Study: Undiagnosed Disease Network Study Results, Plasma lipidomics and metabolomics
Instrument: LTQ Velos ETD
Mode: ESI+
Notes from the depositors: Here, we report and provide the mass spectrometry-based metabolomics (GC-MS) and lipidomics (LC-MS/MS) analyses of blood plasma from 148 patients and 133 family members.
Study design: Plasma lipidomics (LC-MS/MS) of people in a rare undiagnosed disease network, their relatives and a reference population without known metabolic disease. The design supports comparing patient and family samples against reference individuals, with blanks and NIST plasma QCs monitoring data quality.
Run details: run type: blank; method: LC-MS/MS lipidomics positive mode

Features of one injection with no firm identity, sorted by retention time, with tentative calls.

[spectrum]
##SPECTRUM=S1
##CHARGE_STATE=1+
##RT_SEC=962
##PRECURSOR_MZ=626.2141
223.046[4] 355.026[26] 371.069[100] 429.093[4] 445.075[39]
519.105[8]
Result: Reads as siloxane background ion. A better scan would help confirm this.

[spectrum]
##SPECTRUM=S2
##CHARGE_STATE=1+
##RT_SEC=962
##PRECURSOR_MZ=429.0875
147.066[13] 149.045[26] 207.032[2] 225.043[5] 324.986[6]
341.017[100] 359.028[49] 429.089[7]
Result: Reads as siloxane background ion.

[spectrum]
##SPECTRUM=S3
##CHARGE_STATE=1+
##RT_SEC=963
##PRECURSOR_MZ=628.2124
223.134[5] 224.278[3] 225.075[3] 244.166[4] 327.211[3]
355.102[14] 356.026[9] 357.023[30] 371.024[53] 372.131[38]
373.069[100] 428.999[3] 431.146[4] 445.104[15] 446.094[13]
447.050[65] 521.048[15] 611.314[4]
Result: Reads as siloxane background ion. A better scan would help confirm this.

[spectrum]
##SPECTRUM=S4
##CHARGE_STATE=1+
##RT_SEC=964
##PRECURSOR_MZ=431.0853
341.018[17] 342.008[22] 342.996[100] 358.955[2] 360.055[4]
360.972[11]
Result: Reads as inorganic or metal-containing ion. A better scan would help confirm this.

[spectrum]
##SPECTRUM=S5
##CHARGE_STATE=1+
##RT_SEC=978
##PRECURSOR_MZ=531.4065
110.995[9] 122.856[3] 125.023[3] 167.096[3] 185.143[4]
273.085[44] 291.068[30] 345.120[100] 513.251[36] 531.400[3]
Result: Tentative composition C30H59O5S+. A better scan would help confirm this. Some main peaks are unassigned, so the spectrum may be mixed.

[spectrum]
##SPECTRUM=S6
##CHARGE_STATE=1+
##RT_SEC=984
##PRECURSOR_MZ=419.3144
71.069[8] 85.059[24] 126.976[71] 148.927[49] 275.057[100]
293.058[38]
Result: Composition C26H43O4+; not identified further. A better scan would help confirm this. Some main peaks are unassigned, so the spectrum may be mixed.

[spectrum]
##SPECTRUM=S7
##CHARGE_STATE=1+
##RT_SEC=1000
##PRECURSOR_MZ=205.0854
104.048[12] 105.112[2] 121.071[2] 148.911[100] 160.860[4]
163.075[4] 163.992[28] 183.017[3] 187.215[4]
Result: Tentative composition C12H13O3+. A better scan would help confirm this. Some main peaks are unassigned, so the spectrum may be mixed.

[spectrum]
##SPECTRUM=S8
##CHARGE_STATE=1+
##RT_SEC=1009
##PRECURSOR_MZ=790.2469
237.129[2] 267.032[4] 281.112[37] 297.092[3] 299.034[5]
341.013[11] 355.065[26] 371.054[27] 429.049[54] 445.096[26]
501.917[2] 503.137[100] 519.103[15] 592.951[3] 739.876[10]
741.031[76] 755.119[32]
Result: Reads as siloxane background ion. A better scan would help confirm this.

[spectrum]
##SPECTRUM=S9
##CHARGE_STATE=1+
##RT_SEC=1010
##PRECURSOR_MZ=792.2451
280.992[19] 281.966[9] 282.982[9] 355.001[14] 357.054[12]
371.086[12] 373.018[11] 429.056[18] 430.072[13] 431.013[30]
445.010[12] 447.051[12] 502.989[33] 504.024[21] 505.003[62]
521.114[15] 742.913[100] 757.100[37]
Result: Reads as siloxane background ion. A better scan would help confirm this.

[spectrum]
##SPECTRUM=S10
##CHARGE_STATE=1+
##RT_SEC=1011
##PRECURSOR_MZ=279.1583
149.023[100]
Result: Likely formula C16H22O4 ([M+H]+, ion C16H23O4+). Likely class: Benzene and substituted derivatives.
Chance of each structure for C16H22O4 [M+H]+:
Dibutyl phthalate, CCCCOC(=O)c1ccccc1C(=O)OCCCC 0.26
Octyl hydrogen phthalate, CCCCCCCCOC(=O)c1ccccc1C(=O)O 0.07
Diisobutyl phthalate, CC(C)COC(=O)c1ccccc1C(=O)OCC(C)C 0.07
other 0.60
Peak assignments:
m/z 149.023 C8H5O3+

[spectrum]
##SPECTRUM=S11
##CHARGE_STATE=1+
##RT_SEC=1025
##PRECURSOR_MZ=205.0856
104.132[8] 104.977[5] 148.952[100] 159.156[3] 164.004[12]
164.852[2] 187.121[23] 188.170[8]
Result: Composition C12H13O3+; not identified further. A better scan would help confirm this. Some main peaks are unassigned, so the spectrum may be mixed.

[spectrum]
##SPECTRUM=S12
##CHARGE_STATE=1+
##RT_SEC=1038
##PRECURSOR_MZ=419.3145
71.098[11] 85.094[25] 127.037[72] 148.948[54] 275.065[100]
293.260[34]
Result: Tentative composition C26H43O4+. A better scan would help confirm this. Some main peaks are unassigned, so the spectrum may be mixed.

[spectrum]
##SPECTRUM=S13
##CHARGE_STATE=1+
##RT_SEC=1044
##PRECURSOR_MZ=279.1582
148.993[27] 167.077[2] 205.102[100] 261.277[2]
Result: Composition C16H23O4+; not identified further. A better scan would help confirm this.

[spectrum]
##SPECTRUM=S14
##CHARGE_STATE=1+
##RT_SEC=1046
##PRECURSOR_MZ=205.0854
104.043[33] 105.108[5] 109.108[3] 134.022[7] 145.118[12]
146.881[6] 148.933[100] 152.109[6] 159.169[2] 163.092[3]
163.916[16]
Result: Tentative composition C12H13O3+. A better scan would help confirm this. Some main peaks are unassigned, so the spectrum may be mixed.

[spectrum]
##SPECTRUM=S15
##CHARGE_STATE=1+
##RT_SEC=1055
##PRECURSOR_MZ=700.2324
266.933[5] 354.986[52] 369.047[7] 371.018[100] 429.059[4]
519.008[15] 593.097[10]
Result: Reads as siloxane background ion. A better scan would help confirm this.

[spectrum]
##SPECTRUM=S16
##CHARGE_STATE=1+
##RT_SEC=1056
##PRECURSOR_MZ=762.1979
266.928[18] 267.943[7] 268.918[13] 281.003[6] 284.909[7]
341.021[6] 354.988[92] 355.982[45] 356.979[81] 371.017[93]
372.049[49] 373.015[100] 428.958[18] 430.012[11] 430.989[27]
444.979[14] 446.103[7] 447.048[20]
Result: Reads as siloxane background ion. A better scan would help confirm this.

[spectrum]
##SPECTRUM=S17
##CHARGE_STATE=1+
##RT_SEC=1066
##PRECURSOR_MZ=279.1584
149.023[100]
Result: Likely formula C16H22O4 ([M+H]+, ion C16H23O4+). Likely class: Benzene and substituted derivatives.
Chance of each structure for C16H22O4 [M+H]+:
Dibutyl phthalate, CCCCOC(=O)c1ccccc1C(=O)OCCCC 0.26
Diisobutyl phthalate, CC(C)COC(=O)c1ccccc1C(=O)OCC(C)C 0.07
Octyl hydrogen phthalate, CCCCCCCCOC(=O)c1ccccc1C(=O)O 0.06
other 0.61
Peak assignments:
m/z 149.023 C8H5O3+

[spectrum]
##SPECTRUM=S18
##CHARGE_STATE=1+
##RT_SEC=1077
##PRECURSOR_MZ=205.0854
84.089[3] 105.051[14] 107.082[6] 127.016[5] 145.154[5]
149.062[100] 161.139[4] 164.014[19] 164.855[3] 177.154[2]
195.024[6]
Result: Tentative composition C12H13O3+. A better scan would help confirm this. Some main peaks are unassigned, so the spectrum may be mixed.

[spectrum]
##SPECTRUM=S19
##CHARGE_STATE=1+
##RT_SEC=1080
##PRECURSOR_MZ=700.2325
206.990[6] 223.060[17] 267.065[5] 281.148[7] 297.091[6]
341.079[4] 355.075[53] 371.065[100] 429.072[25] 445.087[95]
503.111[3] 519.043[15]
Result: Reads as siloxane background ion. A better scan would help confirm this.

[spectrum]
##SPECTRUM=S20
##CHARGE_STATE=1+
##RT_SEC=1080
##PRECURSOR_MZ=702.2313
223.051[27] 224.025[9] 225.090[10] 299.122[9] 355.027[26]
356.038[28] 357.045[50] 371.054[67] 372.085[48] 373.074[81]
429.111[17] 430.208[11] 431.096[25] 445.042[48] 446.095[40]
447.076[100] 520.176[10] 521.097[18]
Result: Reads as siloxane background ion. A better scan would help confirm this.

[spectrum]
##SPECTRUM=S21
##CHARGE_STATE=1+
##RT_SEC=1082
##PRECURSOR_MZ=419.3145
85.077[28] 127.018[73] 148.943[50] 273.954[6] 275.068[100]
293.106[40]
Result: Tentative composition C26H43O4+. A better scan would help confirm this. Some main peaks are unassigned, so the spectrum may be mixed.

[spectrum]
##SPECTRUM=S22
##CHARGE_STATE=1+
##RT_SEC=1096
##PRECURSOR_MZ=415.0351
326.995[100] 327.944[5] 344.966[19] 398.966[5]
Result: Reads as inorganic or metal-containing ion. A better scan would help confirm this.

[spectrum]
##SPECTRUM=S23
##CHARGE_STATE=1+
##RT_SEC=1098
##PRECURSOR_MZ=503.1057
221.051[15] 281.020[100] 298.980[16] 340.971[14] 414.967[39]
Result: Reads as siloxane background ion. A better scan would help confirm this.

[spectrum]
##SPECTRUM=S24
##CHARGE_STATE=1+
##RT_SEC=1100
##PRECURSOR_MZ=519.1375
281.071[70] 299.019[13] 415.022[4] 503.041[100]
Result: Reads as siloxane background ion. A better scan would help confirm this.

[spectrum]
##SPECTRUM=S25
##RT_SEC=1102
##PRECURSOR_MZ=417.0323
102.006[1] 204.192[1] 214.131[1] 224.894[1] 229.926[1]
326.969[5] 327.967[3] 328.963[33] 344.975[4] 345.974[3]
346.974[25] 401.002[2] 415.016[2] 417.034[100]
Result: Reads as inorganic or metal-containing ion.
